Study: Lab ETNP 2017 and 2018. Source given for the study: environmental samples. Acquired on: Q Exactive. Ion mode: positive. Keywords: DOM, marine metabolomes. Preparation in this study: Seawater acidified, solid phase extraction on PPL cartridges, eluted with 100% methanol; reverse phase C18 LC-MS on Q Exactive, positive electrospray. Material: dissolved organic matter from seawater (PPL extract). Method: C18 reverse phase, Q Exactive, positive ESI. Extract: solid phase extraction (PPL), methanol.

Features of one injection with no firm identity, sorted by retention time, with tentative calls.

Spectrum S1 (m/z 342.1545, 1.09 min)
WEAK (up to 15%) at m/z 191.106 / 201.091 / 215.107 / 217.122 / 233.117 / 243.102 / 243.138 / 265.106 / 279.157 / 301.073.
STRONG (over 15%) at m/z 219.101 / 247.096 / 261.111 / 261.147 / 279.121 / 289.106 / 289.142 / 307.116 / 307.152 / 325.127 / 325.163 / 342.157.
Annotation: Ion formula C16H24NO7+; adduct and structure open. A better scan would help confirm this.

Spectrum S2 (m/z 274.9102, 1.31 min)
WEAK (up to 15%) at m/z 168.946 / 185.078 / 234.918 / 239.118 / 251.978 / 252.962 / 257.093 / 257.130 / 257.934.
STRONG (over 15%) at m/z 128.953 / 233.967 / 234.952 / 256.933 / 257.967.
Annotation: Reads as inorganic or metal-containing ion. Confidence 0.80.

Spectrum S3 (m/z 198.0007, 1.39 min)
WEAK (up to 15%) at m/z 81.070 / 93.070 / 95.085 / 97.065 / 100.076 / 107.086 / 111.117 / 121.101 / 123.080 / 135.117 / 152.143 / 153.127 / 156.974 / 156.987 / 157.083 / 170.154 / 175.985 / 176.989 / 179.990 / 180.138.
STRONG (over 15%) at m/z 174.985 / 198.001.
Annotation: Reads as metal adduct ion. Confidence 0.51.

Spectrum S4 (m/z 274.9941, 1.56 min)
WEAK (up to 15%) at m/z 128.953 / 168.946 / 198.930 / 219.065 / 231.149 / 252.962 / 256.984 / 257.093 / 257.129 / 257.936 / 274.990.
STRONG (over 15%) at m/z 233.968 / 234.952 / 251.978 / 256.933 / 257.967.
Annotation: Reads as inorganic or metal-containing ion. Confidence 0.80.

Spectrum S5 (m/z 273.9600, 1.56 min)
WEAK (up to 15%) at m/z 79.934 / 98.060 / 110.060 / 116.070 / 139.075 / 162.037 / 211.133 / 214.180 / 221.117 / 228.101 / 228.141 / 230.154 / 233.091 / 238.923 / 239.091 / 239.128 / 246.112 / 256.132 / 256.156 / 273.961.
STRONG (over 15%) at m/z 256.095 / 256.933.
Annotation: Losses from the precursor: NH3 to 256.933. Candidate ion formulas, none certain: C6H5KNO9+ (score 0.92, explains 28%). The first would be C6H5NO9 as [M+K]+.

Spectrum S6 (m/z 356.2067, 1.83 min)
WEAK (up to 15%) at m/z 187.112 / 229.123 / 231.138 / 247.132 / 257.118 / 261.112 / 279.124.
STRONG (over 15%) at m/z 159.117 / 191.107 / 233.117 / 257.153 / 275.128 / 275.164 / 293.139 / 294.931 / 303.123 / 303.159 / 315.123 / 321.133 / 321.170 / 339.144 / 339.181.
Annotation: Losses from the precursor: NH3 to 339.181, H2O + NH3 to 321.170. By mass alone: 159.117 C12H15+.

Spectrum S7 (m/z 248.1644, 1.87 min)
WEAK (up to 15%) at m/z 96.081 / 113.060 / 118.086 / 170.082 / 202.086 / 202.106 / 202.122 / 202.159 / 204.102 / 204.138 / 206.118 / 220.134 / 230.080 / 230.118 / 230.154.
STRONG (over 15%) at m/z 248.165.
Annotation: Likely formula C15H21NO2 ([M+H]+, ion C15H22NO2+). Confidence 0.87.
Peak formulas, by exact mass: 96.081 C6H10N+; 113.060 C6H9O2+; 118.086 C5H12NO2+; 202.122 C13H16NO+ (C2H6O lost); 202.159 C14H20N+ (CH2O2 lost); 204.102 C12H14NO2+ (C3H8 lost); 204.138 C13H18NO+ (C2H4O lost); 206.118 C12H16NO2+ (C3H6 lost); 230.154 C15H20NO+ (H2O lost); 248.165 C15H22NO2+ (precursor)

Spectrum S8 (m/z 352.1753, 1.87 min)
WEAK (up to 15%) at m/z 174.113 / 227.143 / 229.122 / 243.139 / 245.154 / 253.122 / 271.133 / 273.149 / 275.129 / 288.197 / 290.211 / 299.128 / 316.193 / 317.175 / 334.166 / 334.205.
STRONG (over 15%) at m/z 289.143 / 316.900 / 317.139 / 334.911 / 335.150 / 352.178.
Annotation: Likely formula C18H22O6 ([M+NH4]+, ion C18H26NO6+).

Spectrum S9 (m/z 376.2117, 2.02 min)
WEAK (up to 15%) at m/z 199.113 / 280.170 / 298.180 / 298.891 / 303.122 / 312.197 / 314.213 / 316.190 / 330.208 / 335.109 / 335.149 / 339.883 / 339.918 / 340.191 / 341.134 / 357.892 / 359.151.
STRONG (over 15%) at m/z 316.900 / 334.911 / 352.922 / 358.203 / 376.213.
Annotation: Losses from the precursor: 2 H2O to 340.191, C2H4O2 to 316.190.

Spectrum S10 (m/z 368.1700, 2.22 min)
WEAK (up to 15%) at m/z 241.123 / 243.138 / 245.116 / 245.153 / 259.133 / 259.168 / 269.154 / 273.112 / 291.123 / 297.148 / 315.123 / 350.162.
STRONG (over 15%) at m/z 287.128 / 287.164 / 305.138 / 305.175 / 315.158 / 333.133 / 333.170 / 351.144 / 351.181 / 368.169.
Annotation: Likely formula C18H22O7 ([M+NH4]+, ion C18H26NO7+).

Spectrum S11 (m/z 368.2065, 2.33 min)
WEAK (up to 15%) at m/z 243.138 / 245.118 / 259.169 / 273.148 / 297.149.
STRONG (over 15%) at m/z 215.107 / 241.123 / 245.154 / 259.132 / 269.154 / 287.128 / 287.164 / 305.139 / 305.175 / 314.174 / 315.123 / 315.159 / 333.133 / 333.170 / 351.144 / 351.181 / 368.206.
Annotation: Ion formula C19H30NO6+; adduct and structure open. Confidence 1.00.
Peak formulas, by exact mass: 241.123 C16H17O2+; 243.138 C16H19O2+; 245.154 C16H21O2+; 259.132 C16H19O3+; 259.169 C17H23O2+; 269.154 C18H21O2+ (CH9NO4 lost); 273.148 C17H21O3+ (C2H9NO3 lost); 287.128 C17H19O4+ (C2H11NO2 lost); 287.164 C18H23O3+ (CH7NO3 lost); 297.149 C19H21O3+ (H9NO3 lost); 305.139 C17H21O5+ (C2H9NO lost); 305.175 C18H25O4+ (CH5NO2 lost); 314.174 C19H24NO3+ (3 H2O lost); 315.159 C19H23O4+ (2 H2O + NH3 lost); 333.170 C19H25O5+ (H2O + NH3 lost); 351.181 C19H27O6+ (NH3 lost); 368.206 C19H30NO6+ (precursor)

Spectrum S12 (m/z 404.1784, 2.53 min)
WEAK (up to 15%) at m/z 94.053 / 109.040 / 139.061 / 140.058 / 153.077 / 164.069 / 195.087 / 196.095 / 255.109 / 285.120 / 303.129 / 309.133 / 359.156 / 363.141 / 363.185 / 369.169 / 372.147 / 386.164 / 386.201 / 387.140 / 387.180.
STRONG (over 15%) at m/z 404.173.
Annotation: Losses from the precursor: CH3NO to 359.156. By mass alone: 153.077 C6H9N4O+, 139.061 C5H7N4O+, 109.040 C5H5N2O+.

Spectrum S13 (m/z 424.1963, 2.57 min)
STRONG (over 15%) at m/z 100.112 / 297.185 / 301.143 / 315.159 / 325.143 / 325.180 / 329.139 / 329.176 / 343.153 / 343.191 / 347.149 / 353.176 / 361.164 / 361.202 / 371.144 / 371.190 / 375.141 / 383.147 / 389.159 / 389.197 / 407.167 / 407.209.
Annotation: Losses from the precursor: H2O + NH3 to 389.159. By mass alone: 100.112 C6H14N+.

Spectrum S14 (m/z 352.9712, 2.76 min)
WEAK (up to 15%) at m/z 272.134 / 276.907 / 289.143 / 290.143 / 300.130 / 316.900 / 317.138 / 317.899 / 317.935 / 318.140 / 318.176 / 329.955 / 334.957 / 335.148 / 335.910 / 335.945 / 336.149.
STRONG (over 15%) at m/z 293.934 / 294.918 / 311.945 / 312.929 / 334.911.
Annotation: Reads as inorganic or metal-containing ion. Confidence 0.80.

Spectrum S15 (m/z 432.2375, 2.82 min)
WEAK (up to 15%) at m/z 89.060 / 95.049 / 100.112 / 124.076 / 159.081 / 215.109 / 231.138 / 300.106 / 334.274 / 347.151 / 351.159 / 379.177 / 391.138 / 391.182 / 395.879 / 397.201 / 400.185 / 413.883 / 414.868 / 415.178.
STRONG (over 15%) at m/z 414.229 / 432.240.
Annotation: By mass alone: 124.076 C7H10NO+, 100.112 C6H14N+, 95.049 C6H7O+.

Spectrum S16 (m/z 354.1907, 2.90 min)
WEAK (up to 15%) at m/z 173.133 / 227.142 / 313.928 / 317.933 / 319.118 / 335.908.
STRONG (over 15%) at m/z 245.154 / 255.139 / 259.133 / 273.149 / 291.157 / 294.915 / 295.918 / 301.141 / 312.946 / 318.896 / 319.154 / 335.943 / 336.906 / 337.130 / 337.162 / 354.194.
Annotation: Losses from the precursor: H2O + NH3 to 319.154. By mass alone: 173.133 C13H17+.

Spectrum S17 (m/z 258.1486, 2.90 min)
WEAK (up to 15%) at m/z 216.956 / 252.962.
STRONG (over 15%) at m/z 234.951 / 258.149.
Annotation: Best ion formula, uncertain: C16H20NO2+. Much of the strong signal is not assigned to this ion.

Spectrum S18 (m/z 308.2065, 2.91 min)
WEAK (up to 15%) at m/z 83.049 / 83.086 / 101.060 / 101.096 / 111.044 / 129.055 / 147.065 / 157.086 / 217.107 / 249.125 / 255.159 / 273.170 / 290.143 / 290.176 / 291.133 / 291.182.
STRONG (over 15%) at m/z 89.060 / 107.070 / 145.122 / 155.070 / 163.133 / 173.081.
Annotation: Ion formula C14H30NO6+; adduct and structure open. Confidence 1.00.
Peak formulas, by exact mass: 89.060 C4H9O2+; 101.060 C5H9O2+; 101.096 C6H13O+; 107.070 C4H11O3+; 111.044 C6H7O2+; 129.055 C6H9O3+; 145.122 C8H17O2+; 155.070 C8H11O3+; 163.133 C8H19O3+; 255.159 C14H23O4+ (2 H2O + NH3 lost); 273.170 C14H25O5+ (H2O + NH3 lost)

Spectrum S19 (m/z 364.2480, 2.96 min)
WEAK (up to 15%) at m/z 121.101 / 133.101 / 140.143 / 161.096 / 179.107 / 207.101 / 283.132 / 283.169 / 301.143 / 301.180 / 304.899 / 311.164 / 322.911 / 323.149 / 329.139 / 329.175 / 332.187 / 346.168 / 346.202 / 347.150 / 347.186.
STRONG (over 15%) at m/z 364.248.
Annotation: Best ion formula, uncertain: C21H34NO4+.

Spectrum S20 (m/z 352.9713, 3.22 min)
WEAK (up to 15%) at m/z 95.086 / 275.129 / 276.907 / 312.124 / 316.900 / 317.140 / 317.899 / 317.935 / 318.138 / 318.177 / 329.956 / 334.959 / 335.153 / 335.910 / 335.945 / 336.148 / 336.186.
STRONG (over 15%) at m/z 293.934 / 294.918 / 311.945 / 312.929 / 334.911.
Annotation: Reads as inorganic or metal-containing ion. Confidence 0.80.

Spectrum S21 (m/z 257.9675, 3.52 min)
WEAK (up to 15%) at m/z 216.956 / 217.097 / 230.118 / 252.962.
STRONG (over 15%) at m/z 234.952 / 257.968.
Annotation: Reads as inorganic or metal-containing ion. Confidence 0.65.

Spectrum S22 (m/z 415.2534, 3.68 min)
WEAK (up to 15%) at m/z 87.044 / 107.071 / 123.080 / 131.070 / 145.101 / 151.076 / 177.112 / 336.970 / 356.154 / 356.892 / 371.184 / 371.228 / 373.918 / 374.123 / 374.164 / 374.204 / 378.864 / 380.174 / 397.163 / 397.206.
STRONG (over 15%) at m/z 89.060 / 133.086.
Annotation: [M+H]+ of C18H38O10, probably Nonaethylene glycol, OCCOCCOCCOCCOCCOCCOCCOCCOCCO. Likely class: Organooxygen compounds. Confidence 0.89.
Ranked candidates for C18H38O10 [M+H]+: Nonaethylene glycol, OCCOCCOCCOCCOCCOCCOCCOCCOCCO, p=0.89; something else, p=0.11
Peak formulas, by exact mass: 89.060 C4H9O2+ from *CCOCCO; 133.086 C6H13O3+ from *CCOCCOCCO; 177.112 C8H17O4+ from *CCOCCOCCOCCO
